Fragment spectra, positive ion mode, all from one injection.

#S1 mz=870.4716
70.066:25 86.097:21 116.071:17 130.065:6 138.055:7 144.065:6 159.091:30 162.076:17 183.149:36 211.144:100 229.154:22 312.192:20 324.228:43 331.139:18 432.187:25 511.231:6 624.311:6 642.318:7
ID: Small ions: 138.055 C7H8NO2+, 130.065 C9H8N+, 116.071 C5H10NO2+, 86.097 C5H12N+, 70.066 C4H8N+. RT = 72 s

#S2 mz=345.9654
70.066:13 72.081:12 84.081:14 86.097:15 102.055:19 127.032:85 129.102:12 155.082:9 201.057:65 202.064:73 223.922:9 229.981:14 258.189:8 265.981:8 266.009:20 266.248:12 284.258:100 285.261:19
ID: Neutral losses: SO3 to 266.009. Small ions: 129.102 C6H13N2O+, 102.055 C4H8NO2+, 86.097 C5H12N+, 84.081 C5H10N+, 72.081 C4H10N+, 70.066 C4H8N+. RT = 72 s

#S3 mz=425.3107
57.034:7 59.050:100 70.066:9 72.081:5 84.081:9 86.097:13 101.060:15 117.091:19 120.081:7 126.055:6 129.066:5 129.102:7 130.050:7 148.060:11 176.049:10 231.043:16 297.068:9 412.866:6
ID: Small ions: 130.050 C5H8NO3+, 129.102 C6H13N2O+, 129.066 C5H9N2O2+, 126.055 C6H8NO2+, 120.081 C8H10N+, 117.091 C6H13O2+, 101.060 C5H9O2+, 86.097 C5H12N+, 84.081 C5H10N+, 72.081 C4H10N+, 70.066 C4H8N+. RT = 76 s

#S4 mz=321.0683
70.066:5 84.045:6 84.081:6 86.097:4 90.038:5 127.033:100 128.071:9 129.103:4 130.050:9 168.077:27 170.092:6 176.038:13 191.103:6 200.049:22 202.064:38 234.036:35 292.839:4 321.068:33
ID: Ion C10H17N4O4S2+, likely [M+H]+ of C10H16N4O4S2; structure open. RT = 82 s.
Candidates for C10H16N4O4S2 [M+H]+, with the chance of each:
  Cn1cnc(SSCC(N)C(=O)O)c1CC(N)C(=O)O (in silico): 21%
  not listed: 79%
Assigned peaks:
  321.068 C10H17N4O4S2+ (precursor)
  234.036 C7H12N3O2S2+ loss of C3H5NO2
  202.064 C7H12N3O2S+
  200.049 C7H10N3O2S+
  191.103 C7H15N2O4+
  176.038 C6H10NO3S+
  170.092 C7H12N3O2+
  168.077 C7H10N3O2+
  130.050 C5H8NO3+
  128.071 C6H10NO2+
  127.033 C5H7N2S+
  90.038 C3H8NS+
  86.097 C5H12N+
  84.081 C5H10N+
  84.045 C4H6NO+
  70.066 C4H8N+

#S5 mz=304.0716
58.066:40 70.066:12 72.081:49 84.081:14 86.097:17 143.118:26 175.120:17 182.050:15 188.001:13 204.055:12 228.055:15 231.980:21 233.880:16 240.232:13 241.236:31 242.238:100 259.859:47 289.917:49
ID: Small ions: 86.097 C5H12N+, 84.081 C5H10N+, 72.081 C4H10N+, 70.066 C4H8N+. RT = 82 s

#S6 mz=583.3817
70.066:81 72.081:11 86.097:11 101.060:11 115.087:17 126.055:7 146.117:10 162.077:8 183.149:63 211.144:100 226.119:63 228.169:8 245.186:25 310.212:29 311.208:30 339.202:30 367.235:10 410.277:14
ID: Ion formula probably C28H51N6O7+. This spectrum alone may not be enough to confirm it. RT = 84 s.
Assigned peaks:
  410.277 C20H36N5O4+
  367.235 C18H31N4O4+
  245.186 C12H25N2O3+
  226.119 C10H16N3O3+
  211.144 C11H19N2O2+
  183.149 C10H19N2O+
  146.117 C7H16NO2+
  126.055 C6H8NO2+
  115.087 C5H11N2O+
  101.060 C5H9O2+
  86.097 C5H12N+
  72.081 C4H10N+
  70.066 C4H8N+

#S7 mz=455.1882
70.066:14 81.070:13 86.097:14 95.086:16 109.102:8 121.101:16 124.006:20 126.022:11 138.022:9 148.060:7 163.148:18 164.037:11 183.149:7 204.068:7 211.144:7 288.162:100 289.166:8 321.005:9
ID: Small ions: 163.148 C12H19+, 121.101 C9H13+, 109.102 C8H13+, 95.086 C7H11+, 86.097 C5H12N+, 81.070 C6H9+, 70.066 C4H8N+. RT = 84 s

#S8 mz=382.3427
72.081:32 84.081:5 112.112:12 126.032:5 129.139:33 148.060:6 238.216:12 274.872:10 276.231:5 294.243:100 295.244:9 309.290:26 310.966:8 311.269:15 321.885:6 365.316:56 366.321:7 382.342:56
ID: Ion C22H44N3O2+, likely [M+H]+ of C22H43N3O2; structure open. RT = 86 s.
Assigned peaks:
  382.342 C22H44N3O2+ (precursor)
  365.316 C22H41N2O2+ loss of NH3
  294.243 C18H32NO2+ loss of C4H12N2
  129.139 C7H17N2+
  112.112 C7H14N+
  84.081 C5H10N+
  72.081 C4H10N+

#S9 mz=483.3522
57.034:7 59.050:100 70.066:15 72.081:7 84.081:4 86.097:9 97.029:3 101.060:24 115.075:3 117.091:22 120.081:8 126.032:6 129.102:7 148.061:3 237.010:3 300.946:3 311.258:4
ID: Small ions: 129.102 C6H13N2O+, 120.081 C8H10N+, 117.091 C6H13O2+, 101.060 C5H9O2+, 86.097 C5H12N+, 72.081 C4H10N+, 70.066 C4H8N+, 57.034 C3H5O+. RT = 87 s

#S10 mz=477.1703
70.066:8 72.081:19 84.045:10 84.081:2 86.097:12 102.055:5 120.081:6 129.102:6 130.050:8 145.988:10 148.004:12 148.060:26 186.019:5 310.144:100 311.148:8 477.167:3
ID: Small ions: 130.050 C5H8NO3+, 129.102 C6H13N2O+, 120.081 C8H10N+, 86.097 C5H12N+, 84.045 C4H6NO+, 72.081 C4H10N+, 70.066 C4H8N+. RT = 88 s

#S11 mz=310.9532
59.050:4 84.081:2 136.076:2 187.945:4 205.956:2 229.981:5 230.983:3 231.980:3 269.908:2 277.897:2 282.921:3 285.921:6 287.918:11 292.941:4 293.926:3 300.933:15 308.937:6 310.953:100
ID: Small ions: 84.081 C5H10N+. RT = 89 s

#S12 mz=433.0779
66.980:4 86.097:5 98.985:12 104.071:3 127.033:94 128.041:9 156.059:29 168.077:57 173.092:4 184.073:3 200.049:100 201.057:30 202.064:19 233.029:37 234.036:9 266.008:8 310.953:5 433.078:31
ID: Ion C14H21N6O4S3+, likely [M+H]+ of C14H20N6O4S3; structure open. RT = 89 s.
Candidates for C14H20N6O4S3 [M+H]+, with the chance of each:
  Cn1cnc(SSSc2ncn(C)c2CC(N)C(=O)O)c1CC(N)C(=O)O (in silico): 19%
  not listed: 81%
Assigned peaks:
  433.078 C14H21N6O4S3+ (precursor)
  234.036 C7H12N3O2S2+
  202.064 C7H12N3O2S+
  200.049 C7H10N3O2S+
  173.092 C7H13N2O3+
  168.077 C7H10N3O2+
  156.059 C6H10N3S+
  127.033 C5H7N2S+
  86.097 C5H12N+

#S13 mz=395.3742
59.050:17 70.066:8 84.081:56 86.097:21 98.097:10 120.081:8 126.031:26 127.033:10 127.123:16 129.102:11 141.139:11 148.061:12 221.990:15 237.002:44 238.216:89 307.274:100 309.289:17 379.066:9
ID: Small ions: 141.139 C8H17N2+, 129.102 C6H13N2O+, 127.123 C7H15N2+, 120.081 C8H10N+, 98.097 C6H12N+, 86.097 C5H12N+, 84.081 C5H10N+, 70.066 C4H8N+. RT = 89 s

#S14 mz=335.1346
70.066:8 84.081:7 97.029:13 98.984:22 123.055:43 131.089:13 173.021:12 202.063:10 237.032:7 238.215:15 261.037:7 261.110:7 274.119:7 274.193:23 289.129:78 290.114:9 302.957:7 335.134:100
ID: Neutral losses: CH3NO to 290.114, CH2O2 to 289.129. Small ions: 123.055 C6H7N2O+, 97.029 C5H5O2+, 84.081 C5H10N+, 70.066 C4H8N+. Candidate ion formulas, none certain: C15H19N4O5+, score 0.33. RT = 91 s

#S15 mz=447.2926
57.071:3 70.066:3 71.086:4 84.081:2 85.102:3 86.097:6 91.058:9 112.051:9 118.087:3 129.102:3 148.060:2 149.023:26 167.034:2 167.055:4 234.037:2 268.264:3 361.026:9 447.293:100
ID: Small ions: 149.023 C8H5O3+, 129.102 C6H13N2O+, 118.087 C5H12NO2+, 112.051 C4H6N3O+, 86.097 C5H12N+, 85.102 C6H13+, 84.081 C5H10N+, 71.086 C5H11+, 70.066 C4H8N+, 57.071 C4H9+. RT = 91 s

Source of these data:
Species: Bathymodiolus gladius
Acquired on: Q Exactive
Preparation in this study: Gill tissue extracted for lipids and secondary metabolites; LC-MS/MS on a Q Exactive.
Material: gill tissue
Title: Bathymodiolus comp
Accession: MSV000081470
